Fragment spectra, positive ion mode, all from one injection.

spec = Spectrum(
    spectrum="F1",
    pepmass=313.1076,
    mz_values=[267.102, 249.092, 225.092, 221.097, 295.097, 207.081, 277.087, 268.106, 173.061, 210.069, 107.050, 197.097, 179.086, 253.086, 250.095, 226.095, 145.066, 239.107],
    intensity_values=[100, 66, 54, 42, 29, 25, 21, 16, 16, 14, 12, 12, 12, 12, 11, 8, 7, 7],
    assignment=["C17H15O3+", "C17H13O2+", "C15H13O2+", "C16H13O+", "C18H15O4+", "C15H11O+", "C18H13O3+", "", "C11H9O2+", "C14H10O2+•", "C7H7O+", "C14H13O+", "C14H11+", "C16H13O3+", "", "", "C10H9O+", "C16H15O2+"]
)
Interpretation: C18H17O5+; most likely C18H16O5 as [M+H]+. No structure assigned. Estimated probability 0.90. Retention 3.7 min.

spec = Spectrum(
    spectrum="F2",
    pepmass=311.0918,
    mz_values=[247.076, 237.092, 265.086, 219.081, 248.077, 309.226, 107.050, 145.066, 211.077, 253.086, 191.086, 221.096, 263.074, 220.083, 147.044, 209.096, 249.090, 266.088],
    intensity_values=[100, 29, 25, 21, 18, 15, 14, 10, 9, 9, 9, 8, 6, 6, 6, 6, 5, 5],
    assignment=["C17H11O2+", "C16H13O2+", "C17H13O3+", "C16H11O+", "", "", "C7H7O+", "C10H9O+", "C14H11O2+", "C16H13O3+", "C15H11+", "C16H13O+", "", "", "C9H7O2+", "C15H13O+", "", ""]
)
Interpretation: C18H15O5+; most likely C18H14O5 as [M+H]+. No structure assigned. Estimated probability 0.87. Retention 3.6 min.

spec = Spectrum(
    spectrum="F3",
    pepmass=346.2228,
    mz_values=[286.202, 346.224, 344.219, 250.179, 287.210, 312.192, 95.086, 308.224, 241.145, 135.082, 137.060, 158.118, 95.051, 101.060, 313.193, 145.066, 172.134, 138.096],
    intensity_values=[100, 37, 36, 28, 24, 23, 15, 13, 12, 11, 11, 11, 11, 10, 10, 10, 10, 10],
    assignment=["C15H28NO4+", "", "", "", "", "", "C7H11+", "", "C13H21O4+", "C9H11O+", "C8H9O2+", "C8H16NO2+", "", "C5H9O2+", "", "C10H9O+", "C9H18NO2+", ""]
)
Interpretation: Ion formula probably C17H32NO6+. Estimated probability 0.57. Retention 3.4 min.

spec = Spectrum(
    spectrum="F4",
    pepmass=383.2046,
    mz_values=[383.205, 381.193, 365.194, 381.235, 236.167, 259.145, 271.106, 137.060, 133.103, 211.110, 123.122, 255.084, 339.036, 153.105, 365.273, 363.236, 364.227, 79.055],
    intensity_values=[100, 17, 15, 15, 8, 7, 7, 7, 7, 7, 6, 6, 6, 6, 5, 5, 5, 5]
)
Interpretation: Ion formula probably C18H32NaO7+. Retention 3.8 min.

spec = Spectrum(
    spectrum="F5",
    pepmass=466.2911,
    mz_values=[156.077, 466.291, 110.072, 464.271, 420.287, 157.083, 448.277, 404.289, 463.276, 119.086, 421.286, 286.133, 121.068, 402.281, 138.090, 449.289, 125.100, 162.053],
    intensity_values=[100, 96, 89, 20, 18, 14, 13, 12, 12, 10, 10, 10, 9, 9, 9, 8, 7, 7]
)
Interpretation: Neutral losses: CH2O2 to 420.287. Low-mass fragments fit 119.086 C9H11+. No formula scored well. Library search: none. Retention 3.9 min.

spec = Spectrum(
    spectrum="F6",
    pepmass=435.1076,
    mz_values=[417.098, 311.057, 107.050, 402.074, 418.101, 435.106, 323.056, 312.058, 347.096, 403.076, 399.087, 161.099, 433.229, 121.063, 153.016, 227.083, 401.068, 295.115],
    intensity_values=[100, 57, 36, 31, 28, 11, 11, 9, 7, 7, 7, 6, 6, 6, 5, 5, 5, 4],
    assignment=["C24H17O7+", "C17H11O6+", "C7H7O+", "C23H14O7+•", "", "C24H19O8+ (precursor)", "C18H11O6+", "", "", "", "C24H15O6+", "", "", "", "", "", "C23H13O7+", "C22H15O+"]
)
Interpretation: C24H19O8+; most likely C24H18O8 as [M+H]+. No structure assigned. Estimated probability 0.83. Retention 3.9 min.

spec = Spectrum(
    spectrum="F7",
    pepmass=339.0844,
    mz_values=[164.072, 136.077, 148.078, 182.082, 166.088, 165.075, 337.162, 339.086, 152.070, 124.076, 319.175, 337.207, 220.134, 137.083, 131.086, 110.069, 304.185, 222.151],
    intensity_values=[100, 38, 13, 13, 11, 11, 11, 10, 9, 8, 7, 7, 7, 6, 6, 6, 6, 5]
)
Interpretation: Ion formula C17H16NaO6+; adduct and structure open. Another ion of the same compound would help confirm this. Some main peaks are unassigned, so the spectrum may be mixed. Retention 3.6 min.

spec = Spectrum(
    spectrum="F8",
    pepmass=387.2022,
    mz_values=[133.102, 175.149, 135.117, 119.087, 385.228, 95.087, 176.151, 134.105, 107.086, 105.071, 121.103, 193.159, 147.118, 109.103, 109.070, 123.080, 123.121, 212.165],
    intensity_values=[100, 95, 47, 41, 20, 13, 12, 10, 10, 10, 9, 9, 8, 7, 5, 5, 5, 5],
    assignment=["C10H13+", "C13H19+", "C10H15+", "C9H11+", "", "", "", "", "C8H11+", "C8H9+", "C9H13+", "C13H21O+", "C11H15+", "C8H13+", "", "C8H11O+", "", ""]
)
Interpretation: C19H31O8+; most likely C19H30O8 as [M+H]+. No structure assigned. Estimated probability 0.80. Retention 3.5 min.

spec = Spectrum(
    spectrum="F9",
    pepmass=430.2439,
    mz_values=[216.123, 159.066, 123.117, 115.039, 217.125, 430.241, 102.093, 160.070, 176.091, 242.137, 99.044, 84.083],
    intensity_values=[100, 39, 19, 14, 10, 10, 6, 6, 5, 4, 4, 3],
    assignment=["C10H18NO4+", "C7H11O4+ (piece *CCOC(=O)CCC(=O)OC)", "C9H15+", "C5H7O3+ (piece *C(=O)CCC(=O)OC)", "", "C21H36NO8+ (precursor)", "", "", "", "", "", ""]
)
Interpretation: [M+H]+ of C21H35NO8, probably COC(=O)CCC(=O)OCCN1C(C)(C)CC(OC(=O)CCC(=O)OC)CC1(C)C. Likely class: Carboxylic acids and derivatives. Estimated probability 0.77. Retention 3.5 min.
Structure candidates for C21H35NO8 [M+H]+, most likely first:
77% COC(=O)CCC(=O)OCCN1C(C)(C)CC(OC(=O)CCC(=O)OC)CC1(C)C
23% something else

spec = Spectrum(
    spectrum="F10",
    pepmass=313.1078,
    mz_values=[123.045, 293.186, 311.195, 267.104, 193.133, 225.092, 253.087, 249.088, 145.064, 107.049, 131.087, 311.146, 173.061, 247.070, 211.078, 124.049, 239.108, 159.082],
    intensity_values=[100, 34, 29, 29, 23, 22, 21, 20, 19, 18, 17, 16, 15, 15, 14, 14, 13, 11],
    assignment=["C7H7O2+", "", "", "C17H15O3+", "", "C15H13O2+", "C16H13O3+", "", "C10H9O+", "C7H7O+", "C10H11+", "", "C11H9O2+", "", "C14H11O2+", "", "C16H15O2+", "C11H11O+"]
)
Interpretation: C18H17O5+; most likely C18H16O5 as [M+H]+. No structure assigned. Estimated probability 0.81. Retention 3.4 min.

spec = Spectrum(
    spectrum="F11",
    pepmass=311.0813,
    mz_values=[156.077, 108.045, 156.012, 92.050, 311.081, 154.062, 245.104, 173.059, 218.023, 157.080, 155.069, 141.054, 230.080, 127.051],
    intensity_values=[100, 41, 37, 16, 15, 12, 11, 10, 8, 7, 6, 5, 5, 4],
    assignment=["C6H10N3O2+ (piece *Nc1cc(OC)nc(OC)n1)", "C6H6NO+", "C6H6NO2S+ (piece *S(=O)(=O)c1ccc(N)cc1)", "C6H6N+ (piece *c1ccc(N)cc1)", "C12H15N4O4S+ (precursor)", "C6H8N3O2+ (piece *Nc1cc(OC)nc(OC)n1)", "C12H13N4O2+", "", "C6H8N3O4S+ (piece *S(=O)(=O)Nc1cc(OC)nc(OC)n1)", "", "", "", "", "C5H7N2O2+"]
)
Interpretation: [M+H]+ of C12H14N4O4S, probably Sulfadimethoxine, COc1cc(NS(=O)(=O)c2ccc(N)cc2)nc(OC)n1. Likely class: Benzene and substituted derivatives. Estimated probability 0.79. Retention 3.9 min.
Structure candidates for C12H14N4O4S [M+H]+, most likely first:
79% Sulfadimethoxine, COc1cc(NS(=O)(=O)c2ccc(N)cc2)nc(OC)n1
9% sulphamoprine, COc1cc(OC)nc(NS(=O)(=O)c2ccc(N)cc2)n1
5% Sulfadoxine, COc1ncnc(NS(=O)(=O)c2ccc(N)cc2)c1OC
7% something else

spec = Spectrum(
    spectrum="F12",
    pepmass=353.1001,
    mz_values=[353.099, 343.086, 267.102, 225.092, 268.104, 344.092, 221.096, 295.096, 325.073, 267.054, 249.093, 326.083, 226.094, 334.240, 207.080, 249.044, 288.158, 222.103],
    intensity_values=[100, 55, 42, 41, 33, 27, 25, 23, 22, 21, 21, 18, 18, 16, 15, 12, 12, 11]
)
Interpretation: Ion formula C18H18NaO6+; adduct and structure open. Another ion of the same compound would help confirm this. Retention 3.7 min.

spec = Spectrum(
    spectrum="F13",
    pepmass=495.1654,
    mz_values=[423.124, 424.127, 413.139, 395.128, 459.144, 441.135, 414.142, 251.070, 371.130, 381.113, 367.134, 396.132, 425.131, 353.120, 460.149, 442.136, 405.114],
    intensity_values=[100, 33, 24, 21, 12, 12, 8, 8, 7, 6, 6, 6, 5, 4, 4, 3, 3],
    assignment=["C27H19O5+", "", "C26H21O5+", "C26H19O4+", "C27H23O7+", "C27H21O6+", "", "C16H11O3+", "C24H19O4+", "C25H17O4+", "C25H19O3+", "", "", "C24H17O3+", "", "", ""]
)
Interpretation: Ion formula probably C27H27O9+. Estimated probability 0.52. Retention 3.9 min.

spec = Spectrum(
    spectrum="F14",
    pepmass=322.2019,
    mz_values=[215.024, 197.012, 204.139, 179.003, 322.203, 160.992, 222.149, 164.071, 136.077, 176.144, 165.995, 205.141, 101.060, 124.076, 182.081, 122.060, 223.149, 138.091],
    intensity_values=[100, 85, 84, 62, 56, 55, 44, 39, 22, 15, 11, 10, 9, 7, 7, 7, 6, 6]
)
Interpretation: Ion formula C18H28NO4+; adduct and structure open. A better scan would help confirm this. Some main peaks are unassigned, so the spectrum may be mixed. Retention 3.2 min.

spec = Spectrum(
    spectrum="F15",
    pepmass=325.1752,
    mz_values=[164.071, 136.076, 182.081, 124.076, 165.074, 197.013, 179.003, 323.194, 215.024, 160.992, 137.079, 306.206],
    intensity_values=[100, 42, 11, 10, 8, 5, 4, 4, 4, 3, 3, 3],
    assignment=["C9H10NO2+", "C8H10NO+", "C9H12NO3+", "C7H10NO+", "", "", "", "", "", "", "", ""]
)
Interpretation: Ion formula probably C16H25N2O5+. This spectrum alone may not be enough to confirm it. Estimated probability 0.70. Retention 3.3 min.

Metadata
Sample origin: Ceratotherium simum simum
Instrument: maXis
Preparation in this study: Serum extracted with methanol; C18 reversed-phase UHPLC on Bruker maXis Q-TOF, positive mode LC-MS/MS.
Sample metadata: extract: methanol; material: serum
Project: SD Zoo - Rhino serum - 2020
